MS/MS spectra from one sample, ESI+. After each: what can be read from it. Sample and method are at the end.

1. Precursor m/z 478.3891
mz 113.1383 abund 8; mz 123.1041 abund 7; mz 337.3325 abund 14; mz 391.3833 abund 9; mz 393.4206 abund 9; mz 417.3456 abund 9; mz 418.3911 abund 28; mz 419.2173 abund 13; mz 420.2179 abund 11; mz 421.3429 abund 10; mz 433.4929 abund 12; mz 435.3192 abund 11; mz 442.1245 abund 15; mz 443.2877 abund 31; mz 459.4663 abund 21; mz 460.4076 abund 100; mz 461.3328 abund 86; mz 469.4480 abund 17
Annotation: Best ion formula, uncertain: C29H52NO4+. Much of the strong signal is not assigned to this ion. RT = 25.8 min

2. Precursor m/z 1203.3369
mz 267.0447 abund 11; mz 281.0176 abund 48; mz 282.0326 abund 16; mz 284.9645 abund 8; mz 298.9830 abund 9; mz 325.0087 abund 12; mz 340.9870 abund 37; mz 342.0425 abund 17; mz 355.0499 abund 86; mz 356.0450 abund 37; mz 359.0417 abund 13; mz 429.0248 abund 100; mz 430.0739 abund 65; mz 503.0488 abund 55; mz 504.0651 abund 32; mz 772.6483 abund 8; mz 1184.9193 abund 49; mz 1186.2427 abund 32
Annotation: Likely siloxane background ion. A better scan would help confirm this. RT = 25.9 min

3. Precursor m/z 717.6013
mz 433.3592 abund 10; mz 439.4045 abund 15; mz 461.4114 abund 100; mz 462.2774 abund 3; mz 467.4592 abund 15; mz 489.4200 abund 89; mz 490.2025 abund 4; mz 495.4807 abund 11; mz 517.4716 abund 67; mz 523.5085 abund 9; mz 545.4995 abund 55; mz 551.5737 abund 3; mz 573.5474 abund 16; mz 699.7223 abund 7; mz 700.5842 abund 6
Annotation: The ion is C43H82NaO6+. A better scan would help confirm this. Much of the strong signal is not assigned to this ion. RT = 26.0 min

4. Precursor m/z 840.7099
mz 287.2237 abund 5; mz 519.4808 abund 100 C37H61N+•; mz 521.4758 abund 20; mz 541.5510 abund 7; mz 543.4760 abund 18 C36H63O3+; mz 545.5184 abund 6; mz 567.5716 abund 4; mz 569.5093 abund 5; mz 573.5370 abund 11; mz 597.5462 abund 8 C37H73O5+; mz 599.5229 abund 18 C36H71O6+; mz 601.5192 abund 8 C39H69O4+; mz 623.5595 abund 18 C39H75O5+; mz 625.5764 abund 10 C39H77O5+; mz 793.6339 abund 4; mz 805.7508 abund 10; mz 823.0787 abund 8; mz 823.7845 abund 97
Annotation: The ion is C53H94NO6+. A better scan would help confirm this. RT = 26.1 min

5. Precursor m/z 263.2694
mz 132.1385 abund 100 C7H18NO+
Annotation: Best ion formula, uncertain: C14H35N2O2+. RT = 26.4 min

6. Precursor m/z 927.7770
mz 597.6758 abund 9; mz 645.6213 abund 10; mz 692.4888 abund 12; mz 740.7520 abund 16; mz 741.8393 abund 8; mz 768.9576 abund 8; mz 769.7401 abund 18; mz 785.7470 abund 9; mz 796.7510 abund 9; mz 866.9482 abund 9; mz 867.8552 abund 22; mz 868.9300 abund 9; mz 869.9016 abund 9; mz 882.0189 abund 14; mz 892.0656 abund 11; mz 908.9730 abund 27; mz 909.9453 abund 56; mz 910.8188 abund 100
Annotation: Best ion formula, uncertain: C57H103N2O7+. Another ion of the same compound would help confirm this. RT = 26.4 min

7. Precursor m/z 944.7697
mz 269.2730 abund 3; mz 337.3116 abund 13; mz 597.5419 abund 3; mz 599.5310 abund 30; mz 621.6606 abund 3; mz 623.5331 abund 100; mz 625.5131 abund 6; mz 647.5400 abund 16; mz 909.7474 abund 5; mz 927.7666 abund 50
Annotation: The ion is C61H102NO6+. A better scan would help confirm this. RT = 26.6 min

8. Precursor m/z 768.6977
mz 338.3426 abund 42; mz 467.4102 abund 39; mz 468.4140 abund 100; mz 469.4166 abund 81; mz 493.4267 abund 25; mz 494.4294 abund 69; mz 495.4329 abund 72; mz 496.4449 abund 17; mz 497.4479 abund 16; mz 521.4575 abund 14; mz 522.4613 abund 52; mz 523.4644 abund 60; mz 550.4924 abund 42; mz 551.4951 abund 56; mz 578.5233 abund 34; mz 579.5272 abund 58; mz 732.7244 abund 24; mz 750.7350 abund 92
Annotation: Best ion formula, uncertain: C47H92NO6+. What was isolated is the M+2 isotope of that ion. RT = 26.6 min

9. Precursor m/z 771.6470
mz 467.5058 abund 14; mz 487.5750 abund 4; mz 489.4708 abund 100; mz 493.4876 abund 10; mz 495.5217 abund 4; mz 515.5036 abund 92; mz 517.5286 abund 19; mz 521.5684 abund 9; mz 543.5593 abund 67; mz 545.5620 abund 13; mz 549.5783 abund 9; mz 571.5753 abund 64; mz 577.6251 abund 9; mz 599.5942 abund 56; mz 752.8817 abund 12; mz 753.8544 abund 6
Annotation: The ion is C47H88NaO6+. A better scan would help confirm this. RT = 26.7 min

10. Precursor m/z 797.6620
mz 493.4741 abund 6; mz 495.4976 abund 15; mz 515.4822 abund 56; mz 517.4899 abund 100; mz 518.4819 abund 4; mz 519.4893 abund 10; mz 541.4831 abund 100 C33H65O5+; mz 542.5140 abund 4; mz 543.4938 abund 18; mz 547.5454 abund 9 C37H71O2+; mz 569.5189 abund 77; mz 570.4614 abund 4; mz 571.5397 abund 12; mz 575.5627 abund 12; mz 597.5474 abund 99 C37H73O5+; mz 598.5180 abund 5; mz 599.5538 abund 4; mz 625.5923 abund 16
Annotation: Ion C49H90NaO6+, likely [M+Na]+ of C49H90O6; structure open. A better scan would help confirm this. RT = 26.7 min

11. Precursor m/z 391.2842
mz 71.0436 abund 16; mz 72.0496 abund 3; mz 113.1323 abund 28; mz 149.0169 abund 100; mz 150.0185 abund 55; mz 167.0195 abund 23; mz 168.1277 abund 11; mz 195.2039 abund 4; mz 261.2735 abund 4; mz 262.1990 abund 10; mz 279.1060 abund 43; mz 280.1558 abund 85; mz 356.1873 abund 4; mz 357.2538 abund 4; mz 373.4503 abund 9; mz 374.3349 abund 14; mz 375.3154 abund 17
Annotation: Best ion formula, uncertain: C24H39O4+. Much of the strong signal is not assigned to this ion. RT = 26.7 min

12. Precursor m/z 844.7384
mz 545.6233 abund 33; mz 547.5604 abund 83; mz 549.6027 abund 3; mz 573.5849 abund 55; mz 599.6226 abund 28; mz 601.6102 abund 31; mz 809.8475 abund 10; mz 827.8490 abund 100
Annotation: Best ion formula, uncertain: C53H98NO6+. Much of the strong signal is not assigned to this ion. RT = 26.7 min

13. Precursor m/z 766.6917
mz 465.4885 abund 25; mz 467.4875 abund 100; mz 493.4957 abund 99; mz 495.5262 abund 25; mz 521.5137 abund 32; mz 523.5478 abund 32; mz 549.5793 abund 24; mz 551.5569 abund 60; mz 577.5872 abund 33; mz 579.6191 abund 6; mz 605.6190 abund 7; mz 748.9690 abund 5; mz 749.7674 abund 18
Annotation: The ion is C47H92NO6+. A better scan would help confirm this. RT = 26.8 min

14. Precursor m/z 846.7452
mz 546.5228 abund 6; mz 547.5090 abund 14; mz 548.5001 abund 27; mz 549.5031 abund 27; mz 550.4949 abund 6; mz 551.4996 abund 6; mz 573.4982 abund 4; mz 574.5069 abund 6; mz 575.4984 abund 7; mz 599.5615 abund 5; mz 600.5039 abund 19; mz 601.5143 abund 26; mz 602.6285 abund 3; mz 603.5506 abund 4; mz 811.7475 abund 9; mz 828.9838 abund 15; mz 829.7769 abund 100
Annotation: The ion is C53H98NO6+. What was isolated is the M+2 isotope of that ion. RT = 26.8 min

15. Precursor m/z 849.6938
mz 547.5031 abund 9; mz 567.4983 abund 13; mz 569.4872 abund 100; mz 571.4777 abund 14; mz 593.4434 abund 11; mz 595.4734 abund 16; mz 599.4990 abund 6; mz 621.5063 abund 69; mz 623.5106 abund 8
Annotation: The ion is C53H94NaO6+. A better scan would help confirm this. RT = 26.8 min

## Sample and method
Organism: Homo sapiens
Acquired on: LTQ Velos ETD
Sample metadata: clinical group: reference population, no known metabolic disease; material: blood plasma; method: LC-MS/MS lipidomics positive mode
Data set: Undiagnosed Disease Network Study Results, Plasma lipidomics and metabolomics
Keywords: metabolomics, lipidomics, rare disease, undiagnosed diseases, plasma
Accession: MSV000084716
